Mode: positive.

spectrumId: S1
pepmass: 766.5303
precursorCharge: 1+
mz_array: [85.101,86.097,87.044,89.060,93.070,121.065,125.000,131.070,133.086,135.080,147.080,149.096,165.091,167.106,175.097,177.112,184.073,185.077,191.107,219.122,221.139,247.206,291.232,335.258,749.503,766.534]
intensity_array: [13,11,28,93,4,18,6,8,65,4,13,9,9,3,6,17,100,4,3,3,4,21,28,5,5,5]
Low-mass fragments fit 89.060 C4H9O2+, 87.044 C4H7O2+, 86.097 C5H12N+, 85.101 C6H13+. Often a marker: 89.060 (polyethylene glycol unit); isomers are possible. Observed at 5.5 min.

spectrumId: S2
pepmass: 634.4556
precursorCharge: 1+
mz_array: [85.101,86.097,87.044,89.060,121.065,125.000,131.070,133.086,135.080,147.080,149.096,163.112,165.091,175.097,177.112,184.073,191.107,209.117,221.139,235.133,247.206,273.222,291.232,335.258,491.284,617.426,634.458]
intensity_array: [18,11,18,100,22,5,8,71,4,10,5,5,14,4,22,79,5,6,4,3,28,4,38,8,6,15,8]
Neutral losses: NH3 to 617.426. Low-mass fragments fit 89.060 C4H9O2+, 87.044 C4H7O2+, 86.097 C5H12N+, 85.101 C6H13+. Often a marker: 89.060 (polyethylene glycol unit); isomers are possible. Observed at 5.4 min.

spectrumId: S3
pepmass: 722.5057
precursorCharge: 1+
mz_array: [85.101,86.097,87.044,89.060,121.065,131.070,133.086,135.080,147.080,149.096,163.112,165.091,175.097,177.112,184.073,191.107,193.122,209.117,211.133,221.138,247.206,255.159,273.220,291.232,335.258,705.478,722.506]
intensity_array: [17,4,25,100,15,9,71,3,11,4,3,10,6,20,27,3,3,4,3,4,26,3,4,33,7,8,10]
[M+NH4]+ of C37H68O12; a weak lead is CCCCCCCCCc1ccc(OCCOCCOCCOCCOCCOCCOCCOCCOCCOCCOCCO)cc1 or something close to it. Confidence 0.52. Observed at 5.3 min.
Assigned peaks: m/z 85.101 C6H13+; m/z 87.044 C4H7O2+; m/z 89.060 C4H9O2+; m/z 121.065 C8H9O+; m/z 131.070 C6H11O3+; m/z 133.086 C6H13O3+; m/z 147.080 C10H11O+; m/z 165.091 C10H13O2+; m/z 175.097 C8H15O4+; m/z 177.112 C8H17O4+; m/z 247.206 C17H27O+; m/z 273.220 C19H29O+; m/z 291.232 C19H31O2+; m/z 335.258 C21H35O3+; m/z 705.478 C37H69O12+ (loss of NH3); m/z 722.506 precursor
Ranked candidates for C37H68O12 [M+NH4]+: CCCCCCCCCc1ccc(OCCOCCOCCOCCOCCOCCOCCOCCOCCOCCOCCO)cc1 34%; CCCCCCC(C)(C)c1ccc(OCCOCCOCCOCCOCCOCCOCCOCCOCCOCCOCCO)cc1 9%; CCC(C)CCC(CC)c1ccc(OCCOCCOCCOCCOCCOCCOCCOCCOCCOCCOCCO)cc1 4%; something else 53%

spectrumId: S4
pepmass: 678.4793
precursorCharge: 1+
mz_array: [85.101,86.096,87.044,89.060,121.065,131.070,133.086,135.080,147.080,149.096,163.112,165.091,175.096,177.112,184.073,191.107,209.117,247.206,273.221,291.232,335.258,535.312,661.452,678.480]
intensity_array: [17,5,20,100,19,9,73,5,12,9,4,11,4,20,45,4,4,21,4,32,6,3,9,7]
Low-mass fragments fit 89.060 C4H9O2+, 87.044 C4H7O2+, 85.101 C6H13+. Often a marker: 89.060 (polyethylene glycol unit); isomers are possible. Observed at 5.5 min.

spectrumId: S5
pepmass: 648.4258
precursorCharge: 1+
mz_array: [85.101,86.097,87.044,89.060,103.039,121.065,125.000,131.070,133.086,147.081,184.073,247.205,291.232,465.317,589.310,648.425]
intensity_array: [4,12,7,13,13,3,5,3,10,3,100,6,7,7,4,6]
Ion formula probably C33H63NO9P+. Class: Glycerophospholipids. A better scan would help confirm this. Confidence 0.74. Observed at 5.5 min.
Assigned peaks: m/z 85.101 C6H13+; m/z 86.097 C5H12N+; m/z 87.044 C4H7O2+; m/z 103.039 C4H7O3+; m/z 125.000 C2H6O4P+; m/z 247.205 C17H27O+; m/z 291.232 C19H31O2+; m/z 648.425 precursor

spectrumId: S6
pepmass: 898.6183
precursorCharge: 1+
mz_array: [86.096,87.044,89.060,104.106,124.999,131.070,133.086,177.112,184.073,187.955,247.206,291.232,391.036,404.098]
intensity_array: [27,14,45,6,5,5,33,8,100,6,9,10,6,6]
Low-mass fragments fit 104.106 C5H14NO+, 89.060 C4H9O2+, 87.044 C4H7O2+, 86.096 C5H12N+. Often a marker: 89.060 (polyethylene glycol unit); isomers are possible. Observed at 5.4 min.

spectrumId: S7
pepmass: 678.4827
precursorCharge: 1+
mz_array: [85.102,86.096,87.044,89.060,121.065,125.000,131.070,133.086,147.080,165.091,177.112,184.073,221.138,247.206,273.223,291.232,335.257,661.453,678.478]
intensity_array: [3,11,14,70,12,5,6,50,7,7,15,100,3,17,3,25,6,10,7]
Low-mass fragments fit 89.060 C4H9O2+, 87.044 C4H7O2+, 86.096 C5H12N+. Often a marker: 89.060 (polyethylene glycol unit); isomers are possible. Observed at 5.3 min.

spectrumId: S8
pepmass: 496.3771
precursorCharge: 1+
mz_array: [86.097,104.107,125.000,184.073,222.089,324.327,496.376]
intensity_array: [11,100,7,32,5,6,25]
Probably LPC O-17:0, C25H54NO6P, as [M+H]+. Confidence 0.80. Observed at 5.4 min.
Assigned peaks: m/z 86.097 C5H12N+; m/z 104.107 C5H14NO+; m/z 125.000 C2H6O4P+; m/z 222.089 C8H17NO4P+; m/z 324.327 C21H42NO+ (loss of C4H13O5P); m/z 496.376 precursor

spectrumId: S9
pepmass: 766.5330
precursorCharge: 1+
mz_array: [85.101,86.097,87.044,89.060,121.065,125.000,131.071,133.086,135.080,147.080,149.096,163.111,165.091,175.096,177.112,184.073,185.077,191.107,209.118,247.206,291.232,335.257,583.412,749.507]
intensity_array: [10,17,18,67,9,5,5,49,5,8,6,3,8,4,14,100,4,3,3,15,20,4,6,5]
Low-mass fragments fit 89.060 C4H9O2+, 87.044 C4H7O2+, 86.097 C5H12N+, 85.101 C6H13+. Often a marker: 89.060 (polyethylene glycol unit); isomers are possible. Observed at 5.5 min.

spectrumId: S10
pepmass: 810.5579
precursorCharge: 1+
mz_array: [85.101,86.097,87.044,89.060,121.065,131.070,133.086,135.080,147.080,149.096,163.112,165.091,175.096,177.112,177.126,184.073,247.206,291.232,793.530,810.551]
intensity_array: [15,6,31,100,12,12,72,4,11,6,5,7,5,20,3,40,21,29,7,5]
Low-mass fragments fit 89.060 C4H9O2+, 87.044 C4H7O2+, 86.097 C5H12N+, 85.101 C6H13+. Often a marker: 89.060 (polyethylene glycol unit); isomers are possible. Observed at 5.4 min.

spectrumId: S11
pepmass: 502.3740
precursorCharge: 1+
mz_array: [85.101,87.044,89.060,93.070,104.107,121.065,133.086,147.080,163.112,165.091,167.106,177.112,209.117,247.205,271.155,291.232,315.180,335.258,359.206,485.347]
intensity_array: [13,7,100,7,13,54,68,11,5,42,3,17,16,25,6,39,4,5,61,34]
[M+NH4]+ of C27H48O7; a weak lead is CCCCCCCCCc1ccc(OCCOCCOCCOCCOCCOCCO)cc1 or something close to it. Class: Benzene and substituted derivatives. Confidence 0.51. Observed at 5.5 min.
Assigned peaks: m/z 85.101 C6H13+; m/z 87.044 C4H7O2+; m/z 93.070 C7H9+; m/z 121.065 C8H9O+; m/z 147.080 C10H11O+; m/z 163.112 C11H15O+; m/z 165.091 C10H13O2+; m/z 209.117 C12H17O3+; m/z 247.205 C17H27O+; m/z 271.155 C14H23O5+; m/z 315.180 C16H27O6+ (loss of C11H25NO); m/z 359.206 C18H31O7+ (loss of C9H21N); m/z 485.347 C27H49O7+ (loss of NH3)
Ranked candidates for C27H48O7 [M+NH4]+: CCCCCCC(C)(C)c1ccc(OCCOCCOCCOCCOCCOCCO)cc1 21%; CCCCCCCCCc1ccc(OCCOCCOCCOCCOCCOCCO)cc1 14%; something else 65%

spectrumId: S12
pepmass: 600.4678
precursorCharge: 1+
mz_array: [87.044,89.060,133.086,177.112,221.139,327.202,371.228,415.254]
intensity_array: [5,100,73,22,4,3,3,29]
[M+NH4]+ of C30H62O10; probably Polidocanol, CCCCCCCCCCCCOCCOCCOCCOCCOCCOCCOCCOCCOCCO or a near isomer. Confidence 0.86. Observed at 5.6 min.
Assigned peaks: m/z 87.044 C4H7O2+; m/z 89.060 C4H9O2+; m/z 133.086 C6H13O3+; m/z 177.112 C8H17O4+; m/z 221.139 C10H21O5+; m/z 415.254 C18H39O10+ (loss of C12H27N)
Ranked candidates for C30H62O10 [M+NH4]+: Polidocanol, CCCCCCCCCCCCOCCOCCOCCOCCOCCOCCOCCOCCOCCO 86%; something else 14%

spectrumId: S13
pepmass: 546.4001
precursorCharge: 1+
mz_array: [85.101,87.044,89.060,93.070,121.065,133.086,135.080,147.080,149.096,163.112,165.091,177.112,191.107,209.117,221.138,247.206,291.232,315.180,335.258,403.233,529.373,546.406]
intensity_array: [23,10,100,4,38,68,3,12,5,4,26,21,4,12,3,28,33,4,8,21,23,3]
[M+NH4]+ of C29H52O8; a weak lead is CCCCCCCCCc1ccc(OCCOCCOCCOCCOCCOCCOCCO)cc1 or something close to it. Confidence 0.52. Observed at 5.5 min.
Assigned peaks: m/z 85.101 C6H13+; m/z 87.044 C4H7O2+; m/z 121.065 C8H9O+; m/z 147.080 C10H11O+; m/z 149.096 C10H13O+; m/z 163.112 C11H15O+; m/z 165.091 C10H13O2+; m/z 209.117 C12H17O3+; m/z 247.206 C17H27O+; m/z 291.232 C19H31O2+; m/z 315.180 C16H27O6+; m/z 403.233 C20H35O8+ (loss of C9H21N); m/z 529.373 C29H53O8+ (loss of NH3); m/z 546.406 precursor
Ranked candidates for C29H52O8 [M+NH4]+: CCCCCCCCCc1ccc(OCCOCCOCCOCCOCCOCCOCCO)cc1 22%; CCCCCCC(C)(C)c1ccc(OCCOCCOCCOCCOCCOCCOCCO)cc1 18%; something else 60%

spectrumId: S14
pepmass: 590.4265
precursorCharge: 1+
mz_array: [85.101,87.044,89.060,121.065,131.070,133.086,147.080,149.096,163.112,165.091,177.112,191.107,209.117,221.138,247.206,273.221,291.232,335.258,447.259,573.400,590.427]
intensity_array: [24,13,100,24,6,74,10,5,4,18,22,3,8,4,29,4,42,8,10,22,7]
[M+NH4]+ of C31H56O9; a weak lead is CCCCCCCCCc1ccc(OCCOCCOCCOCCOCCOCCOCCOCCO)cc1 or something close to it. Class: Phenol ethers. Confidence 0.52. Observed at 5.5 min.
Assigned peaks: m/z 85.101 C6H13+; m/z 87.044 C4H7O2+; m/z 121.065 C8H9O+; m/z 131.070 C6H11O3+; m/z 147.080 C10H11O+; m/z 149.096 C10H13O+; m/z 165.091 C10H13O2+; m/z 209.117 C12H17O3+; m/z 247.206 C17H27O+; m/z 291.232 C19H31O2+; m/z 447.259 C22H39O9+ (loss of C9H21N); m/z 573.400 C31H57O9+ (loss of NH3); m/z 590.427 precursor
Ranked candidates for C31H56O9 [M+NH4]+: CCCCCCCCCc1ccc(OCCOCCOCCOCCOCCOCCOCCOCCO)cc1 30%; CCCCCCC(C)(C)c1ccc(OCCOCCOCCOCCOCCOCCOCCOCCO)cc1 20%; something else 50%

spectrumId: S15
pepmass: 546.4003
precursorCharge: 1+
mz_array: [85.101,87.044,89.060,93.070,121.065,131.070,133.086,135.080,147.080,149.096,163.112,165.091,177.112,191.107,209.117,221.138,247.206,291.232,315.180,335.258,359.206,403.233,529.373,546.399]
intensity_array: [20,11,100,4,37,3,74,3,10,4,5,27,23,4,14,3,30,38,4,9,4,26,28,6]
[M+NH4]+ of C29H52O8; a weak lead is CCCCCCCCCc1ccc(OCCOCCOCCOCCOCCOCCOCCO)cc1 or something close to it. Class: Benzene and substituted derivatives. Confidence 0.52. Observed at 5.5 min.
Assigned peaks: m/z 85.101 C6H13+; m/z 87.044 C4H7O2+; m/z 121.065 C8H9O+; m/z 147.080 C10H11O+; m/z 163.112 C11H15O+; m/z 165.091 C10H13O2+; m/z 209.117 C12H17O3+; m/z 247.206 C17H27O+; m/z 291.232 C19H31O2+; m/z 315.180 C16H27O6+; m/z 403.233 C20H35O8+ (loss of C9H21N); m/z 529.373 C29H53O8+ (loss of NH3); m/z 546.399 precursor
Ranked candidates for C29H52O8 [M+NH4]+: CCCCCCCCCc1ccc(OCCOCCOCCOCCOCCOCCOCCO)cc1 22%; CCCCCCC(C)(C)c1ccc(OCCOCCOCCOCCOCCOCCOCCO)cc1 18%; something else 60%

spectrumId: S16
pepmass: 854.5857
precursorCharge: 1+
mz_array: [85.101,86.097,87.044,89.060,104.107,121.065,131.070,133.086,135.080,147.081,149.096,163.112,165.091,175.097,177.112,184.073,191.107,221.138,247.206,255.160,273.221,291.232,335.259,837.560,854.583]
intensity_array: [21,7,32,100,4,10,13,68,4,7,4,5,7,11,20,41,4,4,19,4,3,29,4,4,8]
Low-mass fragments fit 89.060 C4H9O2+, 87.044 C4H7O2+, 86.097 C5H12N+, 85.101 C6H13+. Often a marker: 89.060 (polyethylene glycol unit); isomers are possible. Observed at 5.4 min.

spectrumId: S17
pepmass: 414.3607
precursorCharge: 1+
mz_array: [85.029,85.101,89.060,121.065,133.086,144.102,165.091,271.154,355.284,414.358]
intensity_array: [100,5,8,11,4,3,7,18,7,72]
Ion formula probably C24H48NO4+. A better scan would help confirm this. Confidence 0.83. Observed at 5.6 min.
Assigned peaks: m/z 85.029 C4H5O2+; m/z 85.101 C6H13+; m/z 121.065 C8H9O+; m/z 165.091 C10H13O2+; m/z 355.284 C21H39O4+ (loss of C3H9N); m/z 414.358 precursor

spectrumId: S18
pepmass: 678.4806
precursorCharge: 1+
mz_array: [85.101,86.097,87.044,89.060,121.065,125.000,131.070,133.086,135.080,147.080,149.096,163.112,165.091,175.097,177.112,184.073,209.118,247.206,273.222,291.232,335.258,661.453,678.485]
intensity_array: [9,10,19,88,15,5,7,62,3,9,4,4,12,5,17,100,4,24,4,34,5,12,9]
Neutral losses: NH3 to 661.453. Low-mass fragments fit 89.060 C4H9O2+, 87.044 C4H7O2+, 86.097 C5H12N+, 85.101 C6H13+. Often a marker: 89.060 (polyethylene glycol unit); isomers are possible. Observed at 5.4 min.

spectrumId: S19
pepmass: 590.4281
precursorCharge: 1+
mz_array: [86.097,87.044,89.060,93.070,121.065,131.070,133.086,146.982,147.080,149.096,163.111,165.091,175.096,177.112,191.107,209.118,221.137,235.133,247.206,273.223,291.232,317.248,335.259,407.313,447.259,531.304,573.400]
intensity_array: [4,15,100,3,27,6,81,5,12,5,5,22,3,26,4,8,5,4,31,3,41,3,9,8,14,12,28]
[M+NH4]+ of C31H56O9; a weak lead is CCCCCCCCCc1ccc(OCCOCCOCCOCCOCCOCCOCCOCCO)cc1 or something close to it. Class: Phenol ethers. Confidence 0.52. Observed at 5.4 min.
Assigned peaks: m/z 87.044 C4H7O2+; m/z 121.065 C8H9O+; m/z 131.070 C6H11O3+; m/z 147.080 C10H11O+; m/z 149.096 C10H13O+; m/z 163.111 C11H15O+; m/z 165.091 C10H13O2+; m/z 209.118 C12H17O3+; m/z 247.206 C17H27O+; m/z 291.232 C19H31O2+; m/z 447.259 C22H39O9+ (loss of C9H21N); m/z 573.400 C31H57O9+ (loss of NH3)
Ranked candidates for C31H56O9 [M+NH4]+: CCCCCCCCCc1ccc(OCCOCCOCCOCCOCCOCCOCCOCCO)cc1 30%; CCCCCCC(C)(C)c1ccc(OCCOCCOCCOCCOCCOCCOCCOCCO)cc1 20%; something else 50%

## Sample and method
Organism: Tunicata
Instrument: 6545 Q-TOF LC/MS
Preparation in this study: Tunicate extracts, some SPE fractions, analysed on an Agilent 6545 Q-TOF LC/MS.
Sample: material: tunicate; method: Agilent 6545 Q-TOF LC/MS
Study: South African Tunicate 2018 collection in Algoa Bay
